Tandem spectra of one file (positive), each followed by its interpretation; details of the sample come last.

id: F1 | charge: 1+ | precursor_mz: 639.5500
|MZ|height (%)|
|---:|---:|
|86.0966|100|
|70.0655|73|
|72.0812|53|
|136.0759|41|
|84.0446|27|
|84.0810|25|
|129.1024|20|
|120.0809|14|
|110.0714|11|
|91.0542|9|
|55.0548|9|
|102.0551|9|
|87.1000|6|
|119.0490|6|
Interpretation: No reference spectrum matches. Formula: undetermined. By mass alone: 136.0759 C8H10NO+, 129.1024 C6H13N2O+, 120.0809 C8H10N+, 110.0714 C5H8N3+, 102.0551 C4H8NO2+, 91.0542 C7H7+, 86.0966 C5H12N+, 84.0810 C5H10N+, 84.0446 C4H6NO+, 72.0812 C4H10N+, 70.0655 C4H8N+, 55.0548 C4H7+. Commonly read as 136.0759 (tyrosine immonium), 86.0966 (leucine or isoleucine immonium), 84.0810 (lysine or pipecolate immonium), though other structures fit. RT 4.4 min.

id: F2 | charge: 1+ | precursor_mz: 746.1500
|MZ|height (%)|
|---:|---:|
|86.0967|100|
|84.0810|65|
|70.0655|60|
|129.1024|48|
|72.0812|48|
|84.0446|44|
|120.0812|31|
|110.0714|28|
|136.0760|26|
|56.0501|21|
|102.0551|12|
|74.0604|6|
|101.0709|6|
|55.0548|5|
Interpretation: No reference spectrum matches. Formula: undetermined. By mass alone: 136.0760 C8H10NO+, 129.1024 C6H13N2O+, 120.0812 C8H10N+, 110.0714 C5H8N3+, 102.0551 C4H8NO2+, 101.0709 C4H9N2O+, 86.0967 C5H12N+, 84.0810 C5H10N+, 84.0446 C4H6NO+, 74.0604 C3H8NO+, 72.0812 C4H10N+, 70.0655 C4H8N+, 56.0501 C3H6N+, 55.0548 C4H7+. Commonly read as 136.0760 (tyrosine immonium), 120.0812 (phenylalanine immonium), 110.0714 (histidine immonium), though other structures fit. RT 4.5 min.

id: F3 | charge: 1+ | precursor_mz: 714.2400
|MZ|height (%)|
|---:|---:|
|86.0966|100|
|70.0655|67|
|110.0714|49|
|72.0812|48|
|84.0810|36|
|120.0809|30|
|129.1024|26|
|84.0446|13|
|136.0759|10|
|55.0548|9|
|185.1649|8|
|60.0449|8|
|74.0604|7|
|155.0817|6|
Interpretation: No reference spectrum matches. Formula: undetermined. By mass alone: 155.0817 C7H11N2O2+, 136.0759 C8H10NO+, 129.1024 C6H13N2O+, 120.0809 C8H10N+, 110.0714 C5H8N3+, 86.0966 C5H12N+, 84.0810 C5H10N+, 84.0446 C4H6NO+, 74.0604 C3H8NO+, 72.0812 C4H10N+, 70.0655 C4H8N+, 60.0449 C2H6NO+, 55.0548 C4H7+. Commonly read as 120.0809 (phenylalanine immonium), 110.0714 (histidine immonium), 86.0966 (leucine or isoleucine immonium), though other structures fit. RT 4.5 min.

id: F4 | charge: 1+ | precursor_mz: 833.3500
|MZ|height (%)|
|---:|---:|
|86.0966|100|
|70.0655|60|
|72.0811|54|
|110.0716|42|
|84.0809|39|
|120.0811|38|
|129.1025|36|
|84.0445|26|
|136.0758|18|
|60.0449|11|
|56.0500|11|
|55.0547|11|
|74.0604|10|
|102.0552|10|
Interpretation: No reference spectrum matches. Formula: undetermined. By mass alone: 136.0758 C8H10NO+, 129.1025 C6H13N2O+, 120.0811 C8H10N+, 102.0552 C4H8NO2+, 86.0966 C5H12N+, 84.0809 C5H10N+, 84.0445 C4H6NO+, 74.0604 C3H8NO+, 72.0811 C4H10N+, 70.0655 C4H8N+, 60.0449 C2H6NO+, 56.0500 C3H6N+, 55.0547 C4H7+. Commonly read as 136.0758 (tyrosine immonium), 120.0811 (phenylalanine immonium), 86.0966 (leucine or isoleucine immonium), though other structures fit. RT 4.8 min.

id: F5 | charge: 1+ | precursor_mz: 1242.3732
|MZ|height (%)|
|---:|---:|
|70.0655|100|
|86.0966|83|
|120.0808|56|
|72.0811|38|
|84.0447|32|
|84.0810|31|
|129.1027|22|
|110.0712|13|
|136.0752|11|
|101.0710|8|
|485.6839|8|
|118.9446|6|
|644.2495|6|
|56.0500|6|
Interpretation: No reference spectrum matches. Formula: undetermined. By mass alone: 129.1027 C6H13N2O+, 120.0808 C8H10N+, 110.0712 C5H8N3+, 101.0710 C4H9N2O+, 86.0966 C5H12N+, 84.0810 C5H10N+, 84.0447 C4H6NO+, 72.0811 C4H10N+, 70.0655 C4H8N+, 56.0500 C3H6N+. Commonly read as 120.0808 (phenylalanine immonium), 86.0966 (leucine or isoleucine immonium), 84.0810 (lysine or pipecolate immonium), though other structures fit. RT 4.8 min.

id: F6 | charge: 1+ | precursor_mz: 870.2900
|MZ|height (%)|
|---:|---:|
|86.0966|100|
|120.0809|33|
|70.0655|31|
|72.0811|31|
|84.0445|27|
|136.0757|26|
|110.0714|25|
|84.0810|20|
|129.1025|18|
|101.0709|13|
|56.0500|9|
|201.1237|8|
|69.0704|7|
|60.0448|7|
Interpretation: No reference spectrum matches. Formula: undetermined. By mass alone: 136.0757 C8H10NO+, 129.1025 C6H13N2O+, 120.0809 C8H10N+, 110.0714 C5H8N3+, 101.0709 C4H9N2O+, 86.0966 C5H12N+, 84.0810 C5H10N+, 84.0445 C4H6NO+, 72.0811 C4H10N+, 70.0655 C4H8N+, 69.0704 C5H9+, 60.0448 C2H6NO+, 56.0500 C3H6N+. Commonly read as 136.0757 (tyrosine immonium), 120.0809 (phenylalanine immonium), 110.0714 (histidine immonium), though other structures fit. RT 4.9 min.

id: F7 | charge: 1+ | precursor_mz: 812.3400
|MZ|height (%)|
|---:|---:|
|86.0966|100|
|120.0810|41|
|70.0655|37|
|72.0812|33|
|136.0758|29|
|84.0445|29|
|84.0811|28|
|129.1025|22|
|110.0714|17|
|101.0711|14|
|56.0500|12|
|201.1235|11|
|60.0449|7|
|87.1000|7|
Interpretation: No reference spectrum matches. Formula: undetermined. By mass alone: 136.0758 C8H10NO+, 129.1025 C6H13N2O+, 120.0810 C8H10N+, 110.0714 C5H8N3+, 101.0711 C4H9N2O+, 86.0966 C5H12N+, 84.0811 C5H10N+, 84.0445 C4H6NO+, 72.0812 C4H10N+, 70.0655 C4H8N+, 60.0449 C2H6NO+, 56.0500 C3H6N+. Commonly read as 136.0758 (tyrosine immonium), 120.0810 (phenylalanine immonium), 110.0714 (histidine immonium), though other structures fit. RT 5.0 min.

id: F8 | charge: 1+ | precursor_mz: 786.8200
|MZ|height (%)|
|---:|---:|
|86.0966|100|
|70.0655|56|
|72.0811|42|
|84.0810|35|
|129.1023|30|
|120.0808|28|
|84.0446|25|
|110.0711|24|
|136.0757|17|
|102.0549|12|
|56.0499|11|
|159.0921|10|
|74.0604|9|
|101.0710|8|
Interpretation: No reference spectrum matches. Formula: undetermined. By mass alone: 159.0921 C10H11N2+, 136.0757 C8H10NO+, 129.1023 C6H13N2O+, 120.0808 C8H10N+, 110.0711 C5H8N3+, 102.0549 C4H8NO2+, 101.0710 C4H9N2O+, 86.0966 C5H12N+, 84.0810 C5H10N+, 84.0446 C4H6NO+, 74.0604 C3H8NO+, 72.0811 C4H10N+, 70.0655 C4H8N+, 56.0499 C3H6N+. Commonly read as 136.0757 (tyrosine immonium), 120.0808 (phenylalanine immonium), 110.0711 (histidine immonium), though other structures fit. RT 5.0 min.

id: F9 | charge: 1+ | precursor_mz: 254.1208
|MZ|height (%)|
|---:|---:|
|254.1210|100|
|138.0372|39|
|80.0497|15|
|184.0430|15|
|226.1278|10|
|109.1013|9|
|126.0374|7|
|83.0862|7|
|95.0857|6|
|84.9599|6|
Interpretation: Ion formula probably C13H20NO2S+. RT 5.0 min.
Peak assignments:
- 254.1210 = C13H20NO2S+ (precursor)
- 184.0430 = C8H10NO2S+ (C5H10 lost)
- 138.0372 = C7H8NS+ (C6H12O2 lost)
- 126.0374 = C6H8NS+ (C7H12O2 lost)
- 109.1013 = C8H13+ (C5H7NO2S lost)
- 95.0857 = C7H11+ (C6H9NO2S lost)
- 83.0862 = C6H11+ (C7H9NO2S lost)
- 80.0497 = C5H6N+ (C8H14O2S lost)

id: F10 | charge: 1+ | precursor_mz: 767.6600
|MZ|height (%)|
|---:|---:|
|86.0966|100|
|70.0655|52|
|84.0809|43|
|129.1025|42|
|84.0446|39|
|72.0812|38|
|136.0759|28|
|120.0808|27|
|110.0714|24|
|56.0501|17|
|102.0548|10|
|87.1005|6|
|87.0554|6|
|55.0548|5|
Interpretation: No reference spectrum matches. Formula: undetermined. By mass alone: 136.0759 C8H10NO+, 129.1025 C6H13N2O+, 120.0808 C8H10N+, 110.0714 C5H8N3+, 102.0548 C4H8NO2+, 87.0554 C3H7N2O+, 86.0966 C5H12N+, 84.0809 C5H10N+, 84.0446 C4H6NO+, 72.0812 C4H10N+, 70.0655 C4H8N+, 56.0501 C3H6N+, 55.0548 C4H7+. Commonly read as 136.0759 (tyrosine immonium), 120.0808 (phenylalanine immonium), 110.0714 (histidine immonium), though other structures fit. RT 5.2 min.

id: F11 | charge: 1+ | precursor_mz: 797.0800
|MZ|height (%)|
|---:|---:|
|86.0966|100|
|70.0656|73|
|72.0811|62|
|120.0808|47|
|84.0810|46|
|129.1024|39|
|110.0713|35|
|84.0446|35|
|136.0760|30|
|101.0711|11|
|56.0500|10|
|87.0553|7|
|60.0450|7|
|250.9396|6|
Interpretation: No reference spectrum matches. Formula: undetermined. By mass alone: 136.0760 C8H10NO+, 129.1024 C6H13N2O+, 120.0808 C8H10N+, 110.0713 C5H8N3+, 101.0711 C4H9N2O+, 87.0553 C3H7N2O+, 86.0966 C5H12N+, 84.0810 C5H10N+, 84.0446 C4H6NO+, 72.0811 C4H10N+, 70.0656 C4H8N+, 60.0450 C2H6NO+, 56.0500 C3H6N+. Commonly read as 136.0760 (tyrosine immonium), 120.0808 (phenylalanine immonium), 110.0713 (histidine immonium), though other structures fit. RT 5.2 min.

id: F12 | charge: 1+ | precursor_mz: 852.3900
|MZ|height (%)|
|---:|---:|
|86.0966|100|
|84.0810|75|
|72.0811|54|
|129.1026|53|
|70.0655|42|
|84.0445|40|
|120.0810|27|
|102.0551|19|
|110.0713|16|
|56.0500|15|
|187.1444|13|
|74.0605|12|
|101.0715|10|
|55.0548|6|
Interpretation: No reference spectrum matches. Formula: undetermined. By mass alone: 129.1026 C6H13N2O+, 120.0810 C8H10N+, 110.0713 C5H8N3+, 102.0551 C4H8NO2+, 101.0715 C4H9N2O+, 86.0966 C5H12N+, 84.0810 C5H10N+, 84.0445 C4H6NO+, 74.0605 C3H8NO+, 72.0811 C4H10N+, 70.0655 C4H8N+, 56.0500 C3H6N+, 55.0548 C4H7+. Commonly read as 120.0810 (phenylalanine immonium), 110.0713 (histidine immonium), 86.0966 (leucine or isoleucine immonium), though other structures fit. RT 5.3 min.

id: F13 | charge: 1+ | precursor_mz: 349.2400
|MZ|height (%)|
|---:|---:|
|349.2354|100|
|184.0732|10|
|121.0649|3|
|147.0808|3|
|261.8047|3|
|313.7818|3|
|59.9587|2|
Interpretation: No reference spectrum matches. Formula candidates: C18H37O4S+ (score 0.14, explains 59%). By mass alone: 121.0649 C8H9O+. RT 6.2 min.

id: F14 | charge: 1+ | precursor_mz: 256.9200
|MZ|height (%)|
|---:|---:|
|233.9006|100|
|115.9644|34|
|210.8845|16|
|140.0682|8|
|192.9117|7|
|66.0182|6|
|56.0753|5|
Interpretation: Reads as inorganic or metal-containing ion. RT 8.6 min.

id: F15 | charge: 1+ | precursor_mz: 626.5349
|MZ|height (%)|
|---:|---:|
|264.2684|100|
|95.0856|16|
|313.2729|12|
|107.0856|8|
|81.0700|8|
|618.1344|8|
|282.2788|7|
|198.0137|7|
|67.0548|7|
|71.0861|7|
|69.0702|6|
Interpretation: Ion formula probably C37H72NO6+. Another ion of the same compound would help confirm this. RT 10.1 min.
Peak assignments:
- 313.2729 = C19H37O3+
- 282.2788 = C18H36NO+
- 264.2684 = C18H34N+
- 107.0856 = C8H11+
- 95.0856 = C7H11+
- 81.0700 = C6H9+
- 71.0861 = C5H11+
- 69.0702 = C5H9+
- 67.0548 = C5H7+

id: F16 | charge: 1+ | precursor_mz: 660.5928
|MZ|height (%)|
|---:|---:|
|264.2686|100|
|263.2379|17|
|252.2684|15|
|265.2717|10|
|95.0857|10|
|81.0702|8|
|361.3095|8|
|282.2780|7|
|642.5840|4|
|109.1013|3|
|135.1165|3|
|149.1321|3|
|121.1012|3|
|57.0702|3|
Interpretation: Ion C42H78NO4+, likely [M+H]+ of C42H77NO4; structure open. RT 10.1 min.
Peak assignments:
- 642.5840 = C42H76NO3+ (H2O lost)
- 361.3095 = C24H41O2+
- 282.2780 = C18H36NO+
- 264.2686 = C18H34N+
- 263.2379 = C18H31O+
- 252.2684 = C17H34N+
- 95.0857 = C7H11+
- 81.0702 = C6H9+

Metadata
Organism: Mus musculus
MS platform: Q Exactive
Preparation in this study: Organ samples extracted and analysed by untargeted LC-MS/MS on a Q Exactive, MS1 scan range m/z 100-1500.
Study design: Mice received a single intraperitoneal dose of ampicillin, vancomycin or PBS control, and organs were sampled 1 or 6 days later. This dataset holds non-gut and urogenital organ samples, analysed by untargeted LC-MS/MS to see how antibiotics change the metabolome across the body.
Sex: female
Material: thymus
Dataset: ABX 3D Mouse Plates 22-28
Tags: 3DMouse
MassIVE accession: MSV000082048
